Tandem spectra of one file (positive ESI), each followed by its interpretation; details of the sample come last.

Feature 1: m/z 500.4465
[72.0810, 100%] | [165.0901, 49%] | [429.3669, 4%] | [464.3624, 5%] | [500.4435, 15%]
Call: C33H58NO2+; most likely C33H57NO2 as [M+H]+. No structure assigned. (p = 0.75).
Ranked candidates for C33H57NO2 [M+H]+: Cc1c(C)c2c(c(CN3CCCC3)c1O)CCC(C)(CCCC(C)CCCC(C)CCCC(C)C)O2, p=37% | Cc1c(C)c2c(c(C)c1O)CCC(C)(CCCC(C)CCCC(C)CCCC(C)CN1CCCC1)O2 (in silico), p=6% | none of these, p=57%

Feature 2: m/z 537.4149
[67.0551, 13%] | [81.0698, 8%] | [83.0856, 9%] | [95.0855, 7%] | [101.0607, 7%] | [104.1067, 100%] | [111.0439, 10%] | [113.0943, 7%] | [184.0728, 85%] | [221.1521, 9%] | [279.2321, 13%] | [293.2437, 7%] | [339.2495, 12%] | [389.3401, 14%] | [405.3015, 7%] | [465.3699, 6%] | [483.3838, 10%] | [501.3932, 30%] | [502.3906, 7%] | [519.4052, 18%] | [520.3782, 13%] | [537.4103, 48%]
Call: Mass differences fit 2 H2O to 501.3932. Fragments with one fitting formula: 111.0439 C6H7O2+, 104.1067 C5H14NO+, 95.0855 C7H11+, 83.0856 C6H11+, 81.0698 C6H9+.

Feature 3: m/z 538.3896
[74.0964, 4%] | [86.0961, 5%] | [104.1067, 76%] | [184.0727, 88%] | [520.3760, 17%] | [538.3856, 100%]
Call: Fragment formulas: 184.0727 C5H15NO4P+, 104.1067 C5H14NO+. Composition C27H57NO7P+; not identified further. Class: Glycerophospholipids. (p = 1.00).

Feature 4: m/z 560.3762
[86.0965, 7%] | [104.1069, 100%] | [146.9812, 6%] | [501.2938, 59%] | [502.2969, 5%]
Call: Fragments with one fitting formula: 104.1069 C5H14NO+, 86.0965 C5H12N+.

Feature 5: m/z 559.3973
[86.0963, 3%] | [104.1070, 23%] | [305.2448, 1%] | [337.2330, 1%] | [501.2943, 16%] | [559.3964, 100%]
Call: Fragments with one fitting formula: 104.1070 C5H14NO+, 86.0963 C5H12N+.

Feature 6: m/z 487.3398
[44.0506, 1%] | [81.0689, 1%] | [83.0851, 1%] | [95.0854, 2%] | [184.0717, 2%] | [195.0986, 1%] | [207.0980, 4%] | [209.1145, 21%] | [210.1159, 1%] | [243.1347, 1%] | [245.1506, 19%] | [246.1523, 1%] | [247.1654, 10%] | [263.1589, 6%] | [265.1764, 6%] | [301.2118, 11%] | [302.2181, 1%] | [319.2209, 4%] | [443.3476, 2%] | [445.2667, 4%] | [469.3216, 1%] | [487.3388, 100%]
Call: Fragments with one fitting formula: 95.0854 C7H11+, 83.0851 C6H11+.

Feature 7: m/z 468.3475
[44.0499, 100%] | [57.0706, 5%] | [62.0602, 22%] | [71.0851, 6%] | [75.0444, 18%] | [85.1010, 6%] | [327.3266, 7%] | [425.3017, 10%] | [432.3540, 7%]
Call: Candidate ion formulas, none certain: C30H46NO3+ 0.72. If right, neutral C30H45NO3, [M+H]+. If C30H46NO3+: peaks explained: 75.0444 C3H7O2+, 71.0851 C5H11+, 62.0602 C2H8NO+, 44.0499 C2H6N+.

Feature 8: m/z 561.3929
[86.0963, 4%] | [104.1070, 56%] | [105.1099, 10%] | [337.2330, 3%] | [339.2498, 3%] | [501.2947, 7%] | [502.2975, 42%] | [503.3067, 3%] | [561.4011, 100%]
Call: Fragments with one fitting formula: 104.1070 C5H14NO+, 86.0963 C5H12N+.

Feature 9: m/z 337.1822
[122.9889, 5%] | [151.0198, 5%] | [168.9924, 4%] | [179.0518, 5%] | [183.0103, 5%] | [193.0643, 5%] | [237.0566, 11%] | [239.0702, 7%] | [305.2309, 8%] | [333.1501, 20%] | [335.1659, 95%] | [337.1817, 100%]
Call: Reads as iron adduct ion (FeC18H33O2+). (p = 0.80).

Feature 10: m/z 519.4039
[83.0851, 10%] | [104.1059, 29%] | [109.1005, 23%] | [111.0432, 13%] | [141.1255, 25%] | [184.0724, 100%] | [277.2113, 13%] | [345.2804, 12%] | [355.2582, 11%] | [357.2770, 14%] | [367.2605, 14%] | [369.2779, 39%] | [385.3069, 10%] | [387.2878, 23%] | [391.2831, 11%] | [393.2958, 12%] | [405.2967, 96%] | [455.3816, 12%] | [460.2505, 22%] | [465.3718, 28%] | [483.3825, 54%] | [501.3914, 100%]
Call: Mass differences fit H2O to 501.3914, 2 H2O to 483.3825, 3 H2O to 465.3718. Fragments with one fitting formula: 109.1005 C8H13+, 83.0851 C6H11+.

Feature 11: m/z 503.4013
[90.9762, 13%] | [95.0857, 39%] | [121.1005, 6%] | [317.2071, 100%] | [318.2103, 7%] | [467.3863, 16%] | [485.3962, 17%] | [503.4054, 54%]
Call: Fragments with one fitting formula: 121.1005 C9H13+, 95.0857 C7H11+.

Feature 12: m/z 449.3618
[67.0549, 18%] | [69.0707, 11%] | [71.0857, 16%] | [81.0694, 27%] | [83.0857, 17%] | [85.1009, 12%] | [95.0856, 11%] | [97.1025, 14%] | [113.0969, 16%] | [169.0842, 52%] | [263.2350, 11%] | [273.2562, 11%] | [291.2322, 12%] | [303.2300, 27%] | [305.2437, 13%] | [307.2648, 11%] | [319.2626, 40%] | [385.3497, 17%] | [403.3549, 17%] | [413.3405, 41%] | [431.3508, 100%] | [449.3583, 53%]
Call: Mass differences fit H2O to 431.3508, 2 H2O to 413.3405, CH2O2 to 403.3549. Fragments with one fitting formula: 95.0856 C7H11+, 85.1009 C6H13+, 83.0857 C6H11+, 81.0694 C6H9+, 71.0857 C5H11+.

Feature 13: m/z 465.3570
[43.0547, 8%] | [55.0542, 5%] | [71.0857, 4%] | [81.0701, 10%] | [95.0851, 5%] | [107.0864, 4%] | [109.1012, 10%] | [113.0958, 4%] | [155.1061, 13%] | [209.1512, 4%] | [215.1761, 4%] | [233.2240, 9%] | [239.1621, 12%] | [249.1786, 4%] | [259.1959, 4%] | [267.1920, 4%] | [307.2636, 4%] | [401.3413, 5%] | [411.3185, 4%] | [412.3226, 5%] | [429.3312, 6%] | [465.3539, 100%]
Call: Mass differences fit CH2O2 + H2O to 401.3413. Fragments: 155.1061 C9H15O2+, 109.1012 C8H13+. Best ion formula, uncertain: C28H49O5+.

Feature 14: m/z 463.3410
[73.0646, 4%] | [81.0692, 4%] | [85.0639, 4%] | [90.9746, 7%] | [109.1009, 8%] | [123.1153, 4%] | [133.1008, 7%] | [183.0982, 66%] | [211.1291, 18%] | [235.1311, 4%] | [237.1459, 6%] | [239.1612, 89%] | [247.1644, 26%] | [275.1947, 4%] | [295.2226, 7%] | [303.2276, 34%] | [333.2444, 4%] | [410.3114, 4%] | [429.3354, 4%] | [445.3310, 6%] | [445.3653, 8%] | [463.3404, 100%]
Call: Fragments with one fitting formula: 133.1008 C10H13+, 109.1009 C8H13+.

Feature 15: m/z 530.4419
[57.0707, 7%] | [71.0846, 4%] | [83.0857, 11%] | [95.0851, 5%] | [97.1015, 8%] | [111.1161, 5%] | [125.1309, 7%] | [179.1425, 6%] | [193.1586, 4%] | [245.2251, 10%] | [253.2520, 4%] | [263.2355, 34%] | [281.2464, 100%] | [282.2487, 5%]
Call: Best ion formula, uncertain: C30H60NO6+. (p = 0.58).
Ranked candidates for C30H56O6 [M+NH4]+: 9,10-di(hexanoyloxy)octadecanoic acid, CCCCCCCCC(OC(=O)CCCCC)C(CCCCCCCC(=O)O)OC(=O)CCCCC, p=14% | none of these, p=86%

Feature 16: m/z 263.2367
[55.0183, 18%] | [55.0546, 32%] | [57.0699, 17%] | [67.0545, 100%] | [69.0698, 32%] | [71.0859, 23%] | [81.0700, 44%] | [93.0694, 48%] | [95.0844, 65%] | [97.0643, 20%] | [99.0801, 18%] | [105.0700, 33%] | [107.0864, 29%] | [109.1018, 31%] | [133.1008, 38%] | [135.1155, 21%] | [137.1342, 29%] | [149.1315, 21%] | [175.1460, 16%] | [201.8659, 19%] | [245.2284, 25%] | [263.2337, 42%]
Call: Fragments: 95.0844 C7H11+, 93.0694 C7H9+, 81.0700 C6H9+, 67.0545 C5H7+. Composition C18H31O+; not identified further. Class: Fatty Acyls. (p = 1.00).

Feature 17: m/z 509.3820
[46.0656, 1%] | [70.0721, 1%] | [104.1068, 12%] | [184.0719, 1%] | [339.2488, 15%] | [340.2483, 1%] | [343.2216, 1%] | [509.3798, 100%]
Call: Fragments with one fitting formula: 104.1068 C5H14NO+, 46.0656 C2H8N+.

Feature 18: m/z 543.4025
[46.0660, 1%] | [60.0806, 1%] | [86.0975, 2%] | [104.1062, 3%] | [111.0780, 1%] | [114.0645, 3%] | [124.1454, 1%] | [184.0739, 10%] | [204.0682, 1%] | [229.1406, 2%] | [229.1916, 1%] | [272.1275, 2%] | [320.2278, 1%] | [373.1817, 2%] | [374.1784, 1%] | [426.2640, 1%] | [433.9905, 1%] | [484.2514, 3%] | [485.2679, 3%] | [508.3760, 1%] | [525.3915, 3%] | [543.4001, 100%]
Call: Mass differences fit H2O to 525.3915. Fragments with one fitting formula: 104.1062 C5H14NO+, 60.0806 C3H10N+.

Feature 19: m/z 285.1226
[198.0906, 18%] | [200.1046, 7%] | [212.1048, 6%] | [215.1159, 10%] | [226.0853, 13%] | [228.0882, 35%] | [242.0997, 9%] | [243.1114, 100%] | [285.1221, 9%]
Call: Mass differences fit C2H2O to 243.1114. C16H17N2O3+; most likely C16H16N2O3 as [M+H]+. No structure assigned. (p = 0.73).

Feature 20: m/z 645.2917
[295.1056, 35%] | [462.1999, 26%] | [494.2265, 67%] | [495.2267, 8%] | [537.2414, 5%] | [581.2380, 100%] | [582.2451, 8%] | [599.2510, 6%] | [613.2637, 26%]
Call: Mass differences fit CH4O to 613.2637. Best ion formula, uncertain: C35H41N4O8+. Class: Tetrapyrroles and derivatives. (p = 0.62).

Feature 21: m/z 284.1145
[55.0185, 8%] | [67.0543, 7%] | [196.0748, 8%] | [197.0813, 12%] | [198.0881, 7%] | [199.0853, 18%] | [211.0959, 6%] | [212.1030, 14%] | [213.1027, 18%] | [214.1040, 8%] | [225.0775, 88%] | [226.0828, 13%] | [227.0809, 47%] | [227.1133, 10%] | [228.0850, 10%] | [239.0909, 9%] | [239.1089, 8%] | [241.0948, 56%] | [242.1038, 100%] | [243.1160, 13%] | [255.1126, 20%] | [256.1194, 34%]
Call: Mass differences fit CO to 256.1194, C2H2O to 242.1038. Fragments with one fitting formula: 67.0543 C5H7+.

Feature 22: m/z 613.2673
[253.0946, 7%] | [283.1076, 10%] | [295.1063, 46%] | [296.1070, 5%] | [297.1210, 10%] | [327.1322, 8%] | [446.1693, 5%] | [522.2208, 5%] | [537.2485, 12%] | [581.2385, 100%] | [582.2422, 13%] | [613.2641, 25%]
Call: Mass differences fit CH4O to 581.2385. C34H37N4O7+; most likely C34H36N4O7 as [M+H]+. No structure assigned. (p = 0.77).

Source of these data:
Sample origin: Homo sapiens
MS platform: 6545 Q-TOF LC/MS
Study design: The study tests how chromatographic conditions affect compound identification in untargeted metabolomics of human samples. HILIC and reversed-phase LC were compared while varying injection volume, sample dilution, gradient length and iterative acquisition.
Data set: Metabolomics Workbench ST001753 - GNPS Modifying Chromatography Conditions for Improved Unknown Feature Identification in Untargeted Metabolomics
